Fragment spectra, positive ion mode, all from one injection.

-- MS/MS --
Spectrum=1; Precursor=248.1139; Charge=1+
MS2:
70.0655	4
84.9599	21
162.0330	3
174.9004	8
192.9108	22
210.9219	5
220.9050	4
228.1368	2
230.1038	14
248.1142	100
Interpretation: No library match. No confident formula. Mass differences fit H2O to 230.1038. Small ions: 70.0655 C4H8N+. Possible markers: 70.0655 (proline immonium). tR 43 s.

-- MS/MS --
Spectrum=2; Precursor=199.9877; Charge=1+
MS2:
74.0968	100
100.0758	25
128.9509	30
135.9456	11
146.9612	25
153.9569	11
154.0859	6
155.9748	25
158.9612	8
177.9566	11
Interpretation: Reads as inorganic or metal-containing ion. tR 78 s.

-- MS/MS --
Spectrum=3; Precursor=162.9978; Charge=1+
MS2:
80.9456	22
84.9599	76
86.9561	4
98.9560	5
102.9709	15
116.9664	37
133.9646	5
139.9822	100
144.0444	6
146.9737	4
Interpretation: Reads as inorganic or metal-containing ion. tR 47 s.

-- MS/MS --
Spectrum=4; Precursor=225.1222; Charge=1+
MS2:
59.9863	5
65.8929	5
101.0599	10 = C5H9O2+
124.0756	7 = C7H10NO+
126.0548	24 = C6H8NO2+ (C5H9NO lost)
165.0551	7 = C9H9O3+ (C2H8N2 lost)
207.1127	12 = C11H15N2O2+ (H2O lost)
225.1230	100 = precursor
Interpretation: Likely formula C11H16N2O3 ([M+H]+, ion C11H17N2O3+). tR 66 s.

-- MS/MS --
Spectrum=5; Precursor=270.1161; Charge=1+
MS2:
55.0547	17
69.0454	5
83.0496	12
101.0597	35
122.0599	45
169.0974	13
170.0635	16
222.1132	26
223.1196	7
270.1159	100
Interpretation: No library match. Formula candidates: C13H20NO3S+ (score 0.72, explains 74%). If right, neutral C13H19NO3S, [M+H]+. If C13H20NO3S+: fragments: 222.1132 C12H16NO3+, 170.0635 C8H12NOS+, 122.0599 C7H8NO+, 101.0597 C5H9O2+, 83.0496 C5H7O+, 55.0547 C4H7+. Mass differences fit CH4S to 222.1132. tR 36 s.

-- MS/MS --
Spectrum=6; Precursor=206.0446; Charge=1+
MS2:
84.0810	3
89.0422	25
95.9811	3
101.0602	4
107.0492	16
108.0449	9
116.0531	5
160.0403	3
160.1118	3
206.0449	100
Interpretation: Likely formula C10H7NO4 ([M+H]+, ion C10H8NO4+). tR 38 s.

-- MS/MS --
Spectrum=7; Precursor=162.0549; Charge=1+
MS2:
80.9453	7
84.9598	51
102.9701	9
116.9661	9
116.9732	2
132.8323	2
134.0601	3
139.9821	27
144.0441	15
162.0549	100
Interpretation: Tentative composition C9H8NO2+. May be an in-source fragment. tR 39 s.

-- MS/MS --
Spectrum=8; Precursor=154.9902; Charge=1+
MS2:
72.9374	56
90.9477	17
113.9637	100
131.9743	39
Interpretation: Reads as inorganic or metal-containing ion. tR 36 s.

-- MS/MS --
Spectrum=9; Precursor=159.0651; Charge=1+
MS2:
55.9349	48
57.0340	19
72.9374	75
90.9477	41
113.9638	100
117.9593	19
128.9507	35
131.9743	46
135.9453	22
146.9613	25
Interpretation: Tentative composition C7H11O4+. This spectrum alone may not be enough to confirm it. Some main peaks are unassigned, so the spectrum may be mixed. tR 44 s.

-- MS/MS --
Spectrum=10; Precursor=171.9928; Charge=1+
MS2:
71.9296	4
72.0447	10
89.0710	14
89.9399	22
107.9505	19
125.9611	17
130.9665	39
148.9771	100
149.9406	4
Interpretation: Reads as inorganic or metal-containing ion. tR 43 s.

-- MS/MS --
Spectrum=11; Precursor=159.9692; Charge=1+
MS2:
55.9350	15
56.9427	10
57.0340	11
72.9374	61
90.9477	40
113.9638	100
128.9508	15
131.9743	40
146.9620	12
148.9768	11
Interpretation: Reads as inorganic or metal-containing ion. tR 71 s.

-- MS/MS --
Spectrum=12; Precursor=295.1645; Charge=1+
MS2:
55.0548	16 = C4H7+
83.0494	4 = C5H7O+
84.0812	8 = C5H10N+
101.0599	31 = C5H9O2+
123.0791	4
177.1029	9 = C10H13N2O+
178.0858	4 = C10H12NO2+
195.1128	17 = C10H15N2O2+
277.1546	5 = C15H21N2O3+ (H2O lost)
295.1652	100 = precursor
Interpretation: Tentative composition C15H23N2O4+. This scan alone may not settle the call. tR 36 s.

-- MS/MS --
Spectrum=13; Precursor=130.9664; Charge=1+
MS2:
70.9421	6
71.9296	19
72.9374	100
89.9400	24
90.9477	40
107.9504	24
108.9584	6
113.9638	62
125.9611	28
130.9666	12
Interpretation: Reads as inorganic or metal-containing ion. tR 73 s.

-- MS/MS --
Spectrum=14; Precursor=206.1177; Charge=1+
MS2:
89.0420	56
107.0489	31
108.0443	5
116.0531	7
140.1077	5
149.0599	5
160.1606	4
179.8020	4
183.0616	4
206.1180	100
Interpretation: Ion formula C12H16NO2+; adduct and structure open. This scan alone may not settle the call. tR 38 s.

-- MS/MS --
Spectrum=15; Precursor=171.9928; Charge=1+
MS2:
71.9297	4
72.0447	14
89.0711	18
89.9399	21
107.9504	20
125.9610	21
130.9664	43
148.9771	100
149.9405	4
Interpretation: Reads as inorganic or metal-containing ion. tR 73 s.

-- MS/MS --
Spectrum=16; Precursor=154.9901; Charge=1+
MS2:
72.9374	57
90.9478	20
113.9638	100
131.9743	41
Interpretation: Reads as inorganic or metal-containing ion. tR 69 s.

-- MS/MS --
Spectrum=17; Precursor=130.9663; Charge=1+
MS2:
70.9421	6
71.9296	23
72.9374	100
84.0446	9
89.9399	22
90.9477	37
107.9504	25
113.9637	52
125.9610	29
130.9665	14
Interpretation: Reads as inorganic or metal-containing ion. tR 42 s.

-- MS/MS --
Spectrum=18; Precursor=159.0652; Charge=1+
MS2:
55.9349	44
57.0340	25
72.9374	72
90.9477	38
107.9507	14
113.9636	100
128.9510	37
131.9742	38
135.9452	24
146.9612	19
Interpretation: Tentative composition C7H11O4+. This spectrum alone may not be enough to confirm it. Some main peaks are unassigned, so the spectrum may be mixed. tR 74 s.

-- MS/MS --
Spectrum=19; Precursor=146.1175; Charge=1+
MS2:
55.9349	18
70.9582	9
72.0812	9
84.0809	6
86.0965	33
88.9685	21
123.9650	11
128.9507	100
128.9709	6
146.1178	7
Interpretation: Ion formula C7H16NO2+; adduct and structure open. Some main peaks are unassigned, so the spectrum may be mixed. tR 45 s.

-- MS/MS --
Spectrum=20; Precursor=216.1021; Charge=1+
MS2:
96.0444	28 = C5H6NO+
114.0373	4
121.0648	100 = C8H9O+ (C5H5NO lost)
138.0916	25
152.1073	5
180.1021	5
198.1124	55
216.1036	18 = precursor
Interpretation: Tentative composition C13H14NO2+. tR 42 s.

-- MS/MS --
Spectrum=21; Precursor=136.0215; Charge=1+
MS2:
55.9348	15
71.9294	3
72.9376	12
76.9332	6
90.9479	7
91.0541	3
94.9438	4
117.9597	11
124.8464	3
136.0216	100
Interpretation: Reads as inorganic or metal-containing ion. tR 77 s.

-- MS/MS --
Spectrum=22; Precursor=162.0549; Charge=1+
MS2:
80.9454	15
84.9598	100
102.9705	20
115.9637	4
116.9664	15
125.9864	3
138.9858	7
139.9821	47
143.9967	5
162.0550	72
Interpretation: Reads as magnesium adduct ion (MgC3H12N3OS+). tR 69 s.

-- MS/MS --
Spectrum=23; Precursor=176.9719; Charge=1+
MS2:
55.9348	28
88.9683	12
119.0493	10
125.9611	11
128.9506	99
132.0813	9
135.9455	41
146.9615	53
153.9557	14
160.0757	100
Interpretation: Reads as iron adduct ion (FeC3H7NO4+). tR 37 s.

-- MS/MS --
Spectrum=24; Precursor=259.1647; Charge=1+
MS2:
84.0811	5 = C5H10N+
101.0597	30 = C5H9O2+
121.0651	9 = C8H9O+
142.0320	10
214.1081	6 = C10H16NO4+ (C2H7N lost)
259.1651	100 = precursor
Interpretation: Tentative composition C12H23N2O4+. tR 39 s.

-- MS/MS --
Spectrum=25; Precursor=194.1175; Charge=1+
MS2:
58.0656	20 = C3H8N+
107.0491	3 = C7H7O+ (C4H9NO lost)
135.0441	63 = C8H7O2+ (C3H9N lost)
194.1176	100 = precursor
Interpretation: [M]+ of C11H16NO2; a weak lead is (4-carboxyphenyl)methyl-trimethylazanium, C[N+](C)(C)Cc1ccc(C(=O)O)cc1 or something close to it. tR 66 s.
Ranked candidates for C11H16NO2 [M]+: 0.48 (4-carboxyphenyl)methyl-trimethylazanium, C[N+](C)(C)Cc1ccc(C(=O)O)cc1; 0.06 (3-carboxyphenyl)methyl-trimethylazanium, C[N+](C)(C)Cc1cccc(C(=O)O)c1; 0.46 something else

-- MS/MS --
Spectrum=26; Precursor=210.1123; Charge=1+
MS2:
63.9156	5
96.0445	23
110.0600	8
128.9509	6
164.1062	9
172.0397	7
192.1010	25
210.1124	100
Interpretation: Ion formula C11H16NO3+; adduct and structure open. tR 82 s.

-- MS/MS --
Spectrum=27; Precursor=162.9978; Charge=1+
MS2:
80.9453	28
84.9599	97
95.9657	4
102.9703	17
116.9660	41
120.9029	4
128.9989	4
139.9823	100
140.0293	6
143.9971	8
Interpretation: Reads as inorganic or metal-containing ion. This scan alone may not settle the call. tR 78 s.

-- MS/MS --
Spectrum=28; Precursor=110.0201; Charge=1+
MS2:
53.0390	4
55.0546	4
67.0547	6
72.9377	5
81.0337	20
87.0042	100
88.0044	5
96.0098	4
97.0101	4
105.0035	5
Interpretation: Reads as magnesium adduct ion (MgC2H4N3O+). This scan alone may not settle the call. tR 80 s.

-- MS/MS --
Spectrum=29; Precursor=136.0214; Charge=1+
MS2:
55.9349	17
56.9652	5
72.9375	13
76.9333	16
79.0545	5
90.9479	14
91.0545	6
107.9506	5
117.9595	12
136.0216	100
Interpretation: Reads as inorganic or metal-containing ion. tR 44 s.

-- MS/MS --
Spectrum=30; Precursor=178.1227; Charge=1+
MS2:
56.9654	5
58.0656	8 = C3H8N+
88.0221	6
91.0544	6 = C7H7+ (C4H9NO lost)
99.0292	4
119.0494	46 = C8H7O+ (C3H9N lost)
130.0182	4
131.9745	8
172.9416	5
178.1228	100 = precursor
Interpretation: Ion formula C11H16NO+; adduct and structure open. This scan alone may not settle the call. tR 57 s.
Ranked candidates for C11H16NO [M]+: 0.30 trimethyl(phenacyl)azanium, C[N+](C)(C)CC(=O)c1ccccc1; 0.70 something else

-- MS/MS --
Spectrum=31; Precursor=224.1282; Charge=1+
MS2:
52.0333	4
58.0655	5 = C3H8N+
93.0700	7 = C7H9+
101.0600	8 = C5H9O2+
121.0652	9 = C8H9O+
124.0758	27 = C7H10NO+
155.0143	6
165.0547	10 = C9H9O3+ (C3H9N lost)
224.1286	100 = precursor
Interpretation: Tentative composition C12H18NO3+. tR 76 s.

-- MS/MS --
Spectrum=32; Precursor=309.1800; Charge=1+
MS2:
70.0655	9 = C4H8N+
84.0808	5 = C5H10N+
98.0605	3 = C5H8NO+
98.9841	4
155.0100	4
213.1233	11 = C10H17N2O3+ (C6H8O lost)
234.9770	3
279.1694	4 = C15H23N2O3+ (CH2O lost)
291.1709	4 = C16H23N2O3+ (H2O lost)
309.1798	100 = precursor
Interpretation: Ion formula C16H25N2O4+; adduct and structure open. This scan alone may not settle the call. tR 36 s.

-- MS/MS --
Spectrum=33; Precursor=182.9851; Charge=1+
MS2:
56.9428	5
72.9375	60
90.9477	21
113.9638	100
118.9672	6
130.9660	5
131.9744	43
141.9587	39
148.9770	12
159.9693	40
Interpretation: Reads as inorganic or metal-containing ion. tR 66 s.

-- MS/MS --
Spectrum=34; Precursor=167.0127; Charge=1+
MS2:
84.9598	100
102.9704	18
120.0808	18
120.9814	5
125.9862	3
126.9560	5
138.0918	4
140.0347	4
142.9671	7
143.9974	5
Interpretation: Reads as calcium adduct ion (CaC5H7N2O2+). tR 37 s.

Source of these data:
Organism: Rattus norvegicus
Mass spectrometer: Q Exactive
Study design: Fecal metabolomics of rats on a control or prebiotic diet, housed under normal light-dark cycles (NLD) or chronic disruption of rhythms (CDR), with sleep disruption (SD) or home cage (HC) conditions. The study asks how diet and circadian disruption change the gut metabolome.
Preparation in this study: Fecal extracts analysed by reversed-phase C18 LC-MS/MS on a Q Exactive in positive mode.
Treatment: prebiotic diet
Material: feces
Study: ONR Primary - Rat - fecal
Keywords: ONR, Stool, metabolomics, sleep, GNPS
